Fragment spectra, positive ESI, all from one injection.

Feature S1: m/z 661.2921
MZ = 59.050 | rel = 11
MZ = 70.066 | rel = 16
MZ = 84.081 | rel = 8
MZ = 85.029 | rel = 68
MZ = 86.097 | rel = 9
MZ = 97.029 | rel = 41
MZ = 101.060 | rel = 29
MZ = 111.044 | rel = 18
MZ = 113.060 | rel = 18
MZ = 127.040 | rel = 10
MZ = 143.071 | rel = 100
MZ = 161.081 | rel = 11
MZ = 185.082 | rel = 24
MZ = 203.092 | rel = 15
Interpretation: Small ions: 161.081 C7H13O4+, 143.071 C7H11O3+, 127.040 C6H7O3+, 113.060 C6H9O2+, 111.044 C6H7O2+, 101.060 C5H9O2+, 97.029 C5H5O2+, 86.097 C5H12N+, 85.029 C4H5O2+, 84.081 C5H10N+, 70.066 C4H8N+, 59.050 C3H7O+. Ranked ion formulas (unconfirmed): C40H41N2O7+ 0.20. Observed at 121 s.

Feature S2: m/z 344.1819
MZ = 70.065 | rel = 20 | assignment = C4H8N+
MZ = 72.081 | rel = 65 | assignment = C4H10N+
MZ = 84.081 | rel = 8 | assignment = C5H10N+
MZ = 86.097 | rel = 66 | assignment = C5H12N+
MZ = 116.071 | rel = 65 | assignment = C5H10NO2+
MZ = 127.087 | rel = 15 | assignment = C6H11N2O+
MZ = 132.102 | rel = 14 | assignment = C6H14NO2+
MZ = 141.103 | rel = 27 | assignment = C7H13N2O+
MZ = 169.097 | rel = 19 | assignment = C8H13N2O2+ loss of C7H13NO4
MZ = 183.113 | rel = 13 | assignment = C9H15N2O2+ loss of C6H11NO4
MZ = 186.124 | rel = 100 | assignment = C8H16N3O2+ loss of C7H10O4
MZ = 200.140 | rel = 35 | assignment = C9H18N3O2+ loss of C6H8O4
MZ = 201.124 | rel = 49 | assignment = C9H17N2O3+ loss of C6H9NO3
MZ = 214.119 | rel = 25 | assignment = C9H16N3O3+ loss of C6H10O3
Interpretation: [M+H]+ of C15H25N3O6; a weak lead is Asp-Leu-Pro, CC(C)CC(NC(=O)C(N)CC(=O)O)C(=O)N1CCCC1C(=O)O or something close to it. Observed at 124 s.

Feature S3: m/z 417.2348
MZ = 70.065 | rel = 24 | assignment = C4H8N+
MZ = 72.081 | rel = 53 | assignment = C4H10N+
MZ = 84.081 | rel = 17 | assignment = C5H10N+
MZ = 85.029 | rel = 22 | assignment = C4H5O2+
MZ = 86.097 | rel = 100 | assignment = C5H12N+
MZ = 97.029 | rel = 26 | assignment = C5H5O2+
MZ = 102.055 | rel = 9 | assignment = C4H8NO2+
MZ = 111.044 | rel = 9 | assignment = C6H7O2+
MZ = 116.071 | rel = 19 | assignment = C5H10NO2+
MZ = 129.103 | rel = 15 | assignment = C6H13N2O+
MZ = 132.103 | rel = 9 | assignment = C6H14NO2+
MZ = 143.071 | rel = 33 | assignment = C7H11O3+
MZ = 173.129 | rel = 11 | assignment = C8H17N2O2+
MZ = 201.124 | rel = 14 | assignment = C9H17N2O3+
Interpretation: Tentative composition C18H33N4O7+. Observed at 131 s.

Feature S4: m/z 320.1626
MZ = 70.065 | rel = 100 | assignment = C4H8N+
MZ = 72.081 | rel = 15 | assignment = C4H10N+
MZ = 84.081 | rel = 12 | assignment = C5H10N+
MZ = 86.097 | rel = 80 | assignment = C5H12N+
MZ = 104.053 | rel = 17
MZ = 110.071 | rel = 11 | assignment = C5H8N3+
MZ = 116.071 | rel = 18 | assignment = C5H10NO2+
MZ = 120.081 | rel = 36 | assignment = C8H10N+
MZ = 133.032 | rel = 11
MZ = 143.118 | rel = 76 | assignment = C7H15N2O+ loss of C9H7NO3
MZ = 150.059 | rel = 34
MZ = 171.113 | rel = 11 | assignment = C8H15N2O2+ loss of C8H7NO2
MZ = 188.071 | rel = 10 | assignment = C11H10NO2+ loss of C5H12N2O2
MZ = 217.134 | rel = 17 | assignment = C13H17N2O+ loss of C3H5NO3
Interpretation: Tentative composition C16H22N3O4+. Observed at 131 s.
Structure candidates for C16H21N3O4 [M+H]+, most likely first: Pro-Gly-Phe, O=C(CNC(=O)C1CCCN1)NC(Cc1ccccc1)C(=O)O: 0.13; Phe-Pro-Gly, NC(Cc1ccccc1)C(=O)N1CCCC1C(=O)NCC(=O)O: 0.08; Gly-Pro-Phe, NCC(=O)N1CCCC1C(=O)NC(Cc1ccccc1)C(=O)O: 0.06; something else: 0.73

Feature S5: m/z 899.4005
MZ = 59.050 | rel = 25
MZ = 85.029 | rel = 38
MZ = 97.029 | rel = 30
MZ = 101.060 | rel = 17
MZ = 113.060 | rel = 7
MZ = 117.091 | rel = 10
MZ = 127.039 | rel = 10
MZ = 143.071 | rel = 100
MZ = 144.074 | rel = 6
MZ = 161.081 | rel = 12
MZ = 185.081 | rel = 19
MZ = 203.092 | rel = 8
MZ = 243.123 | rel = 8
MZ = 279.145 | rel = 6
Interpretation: Small ions: 161.081 C7H13O4+, 143.071 C7H11O3+, 127.039 C6H7O3+, 117.091 C6H13O2+, 113.060 C6H9O2+, 101.060 C5H9O2+, 97.029 C5H5O2+, 85.029 C4H5O2+, 59.050 C3H7O+. Observed at 133 s.

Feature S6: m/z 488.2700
MZ = 70.065 | rel = 32 | assignment = C4H8N+
MZ = 72.081 | rel = 49 | assignment = C4H10N+
MZ = 84.045 | rel = 12 | assignment = C4H6NO+
MZ = 84.081 | rel = 12 | assignment = C5H10N+
MZ = 86.097 | rel = 100 | assignment = C5H12N+
MZ = 102.055 | rel = 9 | assignment = C4H8NO2+
MZ = 110.072 | rel = 9 | assignment = C5H8N3+
MZ = 116.071 | rel = 10 | assignment = C5H10NO2+
MZ = 129.103 | rel = 13 | assignment = C6H13N2O+
MZ = 141.055 | rel = 8 | assignment = C7H9O3+
MZ = 200.140 | rel = 32 | assignment = C9H18N3O2+
MZ = 228.135 | rel = 13 | assignment = C10H18N3O3+
MZ = 243.135 | rel = 9 | assignment = C11H19N2O4+
MZ = 261.145 | rel = 13 | assignment = C11H21N2O5+
Interpretation: Tentative composition C21H38N5O8+. Observed at 134 s.

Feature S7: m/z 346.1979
MZ = 70.065 | rel = 6 | assignment = C4H8N+
MZ = 72.081 | rel = 39 | assignment = C4H10N+
MZ = 86.097 | rel = 54 | assignment = C5H12N+
MZ = 118.086 | rel = 7 | assignment = C5H12NO2+
MZ = 127.087 | rel = 7 | assignment = C6H11N2O+
MZ = 132.102 | rel = 6 | assignment = C6H14NO2+
MZ = 141.103 | rel = 10 | assignment = C7H13N2O+
MZ = 183.113 | rel = 10 | assignment = C9H15N2O2+ loss of C6H13NO4
MZ = 187.108 | rel = 52 | assignment = C8H15N2O3+ loss of C7H13NO3
MZ = 201.124 | rel = 100 | assignment = C9H17N2O3+ loss of C6H11NO3
MZ = 202.127 | rel = 11
MZ = 203.122 | rel = 6
MZ = 215.103 | rel = 10 | assignment = C9H15N2O4+ loss of C6H13NO2
MZ = 229.119 | rel = 20 | assignment = C10H17N2O4+ loss of C5H11NO2
Interpretation: [M+H]+ of C15H27N3O6; a weak lead is Asp-Leu-Val, CC(C)CC(NC(=O)C(N)CC(=O)O)C(=O)NC(C(=O)O)C(C)C or something close to it. Observed at 136 s.
Structure candidates for C15H27N3O6 [M+H]+, most likely first: Asp-Leu-Val, CC(C)CC(NC(=O)C(N)CC(=O)O)C(=O)NC(C(=O)O)C(C)C: 0.08; Asp-Ile-Val, CCC(C)C(NC(=O)C(N)CC(=O)O)C(=O)NC(C(=O)O)C(C)C: 0.07; something else: 0.85

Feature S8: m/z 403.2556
MZ = 70.065 | rel = 25 | assignment = C4H8N+
MZ = 72.081 | rel = 57 | assignment = C4H10N+
MZ = 84.081 | rel = 13 | assignment = C5H10N+
MZ = 86.097 | rel = 100 | assignment = C5H12N+
MZ = 87.100 | rel = 7
MZ = 116.071 | rel = 12 | assignment = C5H10NO2+
MZ = 120.081 | rel = 20 | assignment = C8H10N+
MZ = 129.103 | rel = 13 | assignment = C6H13N2O+
MZ = 132.102 | rel = 8 | assignment = C6H14NO2+
MZ = 145.097 | rel = 9 | assignment = C6H13N2O2+
MZ = 173.092 | rel = 11 | assignment = C7H13N2O3+
MZ = 187.108 | rel = 7 | assignment = C8H15N2O3+
MZ = 215.139 | rel = 7 | assignment = C10H19N2O3+ loss of C8H16N2O3
MZ = 231.171 | rel = 19 | assignment = C11H23N2O3+ loss of C7H12N2O3
Interpretation: Likely formula C18H34N4O6 ([M+H]+, ion C18H35N4O6+). Observed at 137 s.

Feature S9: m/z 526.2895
MZ = 70.065 | rel = 76 | assignment = C4H8N+
MZ = 72.081 | rel = 29 | assignment = C4H10N+
MZ = 86.097 | rel = 12 | assignment = C5H12N+
MZ = 98.060 | rel = 6 | assignment = C5H8NO+
MZ = 116.071 | rel = 47 | assignment = C5H10NO2+
MZ = 120.081 | rel = 27 | assignment = C8H10N+
MZ = 126.055 | rel = 7 | assignment = C6H8NO2+
MZ = 199.108 | rel = 6 | assignment = C9H15N2O3+
MZ = 213.124 | rel = 7 | assignment = C10H17N2O3+
MZ = 217.118 | rel = 53 | assignment = C9H17N2O4+
MZ = 263.139 | rel = 34 | assignment = C14H19N2O3+
MZ = 264.143 | rel = 10
MZ = 314.171 | rel = 100 | assignment = C14H24N3O5+
MZ = 315.175 | rel = 13
Interpretation: Tentative composition C24H40N5O8+. Observed at 138 s.

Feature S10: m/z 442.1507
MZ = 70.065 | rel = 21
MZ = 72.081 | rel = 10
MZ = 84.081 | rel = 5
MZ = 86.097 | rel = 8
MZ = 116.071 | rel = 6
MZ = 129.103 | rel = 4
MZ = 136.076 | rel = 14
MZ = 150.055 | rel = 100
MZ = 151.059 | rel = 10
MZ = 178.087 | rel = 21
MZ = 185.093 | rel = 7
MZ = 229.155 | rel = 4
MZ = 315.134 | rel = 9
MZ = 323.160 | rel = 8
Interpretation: Small ions: 136.076 C8H10NO+, 116.071 C5H10NO2+, 86.097 C5H12N+, 72.081 C4H10N+, 70.065 C4H8N+. Observed at 138 s.

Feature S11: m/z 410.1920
MZ = 70.065 | rel = 20 | assignment = C4H8N+
MZ = 72.081 | rel = 16 | assignment = C4H10N+
MZ = 84.081 | rel = 14 | assignment = C5H10N+
MZ = 86.097 | rel = 55 | assignment = C5H12N+
MZ = 104.053 | rel = 14
MZ = 120.081 | rel = 11 | assignment = C8H10N+
MZ = 136.076 | rel = 26 | assignment = C8H10NO+
MZ = 146.064 | rel = 27
MZ = 165.055 | rel = 15 | assignment = C9H9O3+
MZ = 182.082 | rel = 23 | assignment = C9H12NO3+
MZ = 201.124 | rel = 100 | assignment = C9H17N2O3+
MZ = 202.127 | rel = 10
MZ = 229.119 | rel = 13 | assignment = C10H17N2O4+ loss of C9H11NO3
MZ = 291.137 | rel = 17 | assignment = C18H17N3O+•
Interpretation: [M+H]+ of C19H27N3O7; a weak lead is Asp-Ile-Tyr, CCC(C)C(NC(=O)C(N)CC(=O)O)C(=O)NC(Cc1ccc(O)cc1)C(=O)O or something close to it. Observed at 139 s.
Structure candidates for C19H27N3O7 [M+H]+, most likely first: Asp-Ile-Tyr, CCC(C)C(NC(=O)C(N)CC(=O)O)C(=O)NC(Cc1ccc(O)cc1)C(=O)O: 0.32; Asp-Leu-Tyr, CC(C)CC(NC(=O)C(N)CC(=O)O)C(=O)NC(Cc1ccc(O)cc1)C(=O)O: 0.08; something else: 0.60

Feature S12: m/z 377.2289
MZ = 70.065 | rel = 97 | assignment = C4H8N+
MZ = 72.081 | rel = 42 | assignment = C4H10N+
MZ = 84.081 | rel = 26 | assignment = C5H10N+
MZ = 86.097 | rel = 100 | assignment = C5H12N+
MZ = 104.053 | rel = 31
MZ = 116.071 | rel = 89 | assignment = C5H10NO2+
MZ = 120.081 | rel = 57 | assignment = C8H10N+
MZ = 164.107 | rel = 29 | assignment = C10H14NO+
MZ = 171.077 | rel = 42 | assignment = C7H11N2O3+
MZ = 185.092 | rel = 30 | assignment = C8H13N2O3+ loss of C9H20O4
MZ = 219.080 | rel = 34
MZ = 263.139 | rel = 27 | assignment = C14H19N2O3+ loss of C3H14O4
MZ = 323.197 | rel = 82 | assignment = C17H27N2O4+ loss of 3 H2O
MZ = 324.200 | rel = 26
Interpretation: Likely formula C17H32N2O7 ([M+H]+, ion C17H33N2O7+). A better scan would help confirm this. Observed at 143 s.

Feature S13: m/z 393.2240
MZ = 70.065 | rel = 13 | assignment = C4H8N+
MZ = 72.081 | rel = 13 | assignment = C4H10N+
MZ = 86.097 | rel = 46 | assignment = C5H12N+
MZ = 120.081 | rel = 9 | assignment = C8H10N+
MZ = 128.107 | rel = 100 | assignment = C7H14NO+
MZ = 129.111 | rel = 7
MZ = 136.076 | rel = 7 | assignment = C8H10NO+
MZ = 149.024 | rel = 6 | assignment = C8H5O3+
MZ = 180.102 | rel = 5 | assignment = C10H14NO2+
MZ = 181.106 | rel = 5
MZ = 231.170 | rel = 14 | assignment = C11H23N2O3+ loss of C6H10O5
MZ = 273.181 | rel = 46 | assignment = C13H25N2O4+ loss of C4H8O4
MZ = 274.184 | rel = 6
MZ = 309.181 | rel = 11 | assignment = C16H25N2O4+ loss of CH8O4
Interpretation: Likely formula C17H32N2O8 ([M+H]+, ion C17H33N2O8+). A better scan would help confirm this. Observed at 152 s.

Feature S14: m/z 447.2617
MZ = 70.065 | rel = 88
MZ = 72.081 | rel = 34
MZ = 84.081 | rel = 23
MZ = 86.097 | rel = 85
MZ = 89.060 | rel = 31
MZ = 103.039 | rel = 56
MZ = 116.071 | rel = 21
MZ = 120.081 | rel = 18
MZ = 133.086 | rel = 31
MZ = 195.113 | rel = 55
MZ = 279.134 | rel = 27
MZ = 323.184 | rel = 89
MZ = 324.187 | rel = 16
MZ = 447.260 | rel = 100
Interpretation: Small ions: 133.086 C6H13O3+, 120.081 C8H10N+, 116.071 C5H10NO2+, 103.039 C4H7O3+, 89.060 C4H9O2+, 86.097 C5H12N+, 84.081 C5H10N+, 72.081 C4H10N+, 70.065 C4H8N+. Observed at 152 s.

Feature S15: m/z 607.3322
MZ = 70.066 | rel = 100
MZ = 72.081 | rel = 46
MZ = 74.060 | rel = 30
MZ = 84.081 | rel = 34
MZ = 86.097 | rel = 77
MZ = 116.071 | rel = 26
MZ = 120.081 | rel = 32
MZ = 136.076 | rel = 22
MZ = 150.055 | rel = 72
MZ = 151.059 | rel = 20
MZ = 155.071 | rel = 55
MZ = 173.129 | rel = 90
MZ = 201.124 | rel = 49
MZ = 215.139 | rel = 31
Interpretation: Small ions: 173.129 C8H17N2O2+, 155.071 C8H11O3+, 136.076 C8H10NO+, 120.081 C8H10N+, 116.071 C5H10NO2+, 86.097 C5H12N+, 84.081 C5H10N+, 74.060 C3H8NO+, 72.081 C4H10N+, 70.066 C4H8N+. Ranked ion formulas (unconfirmed): C28H48N4NaO9+ 0.22; C34H47N4O4S+ 0.10. Observed at 152 s.

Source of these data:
Organism: Homo sapiens
MS platform: Q Exactive
Study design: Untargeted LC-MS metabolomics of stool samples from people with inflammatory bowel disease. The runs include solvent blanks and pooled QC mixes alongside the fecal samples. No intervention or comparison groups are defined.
Preparation in this study: Fecal samples analysed by untargeted LC-MS on a Q Exactive.
Material: feces
Clinical group: inflammatory bowel disease
Dataset: IBD Stool Samples Metabolomics
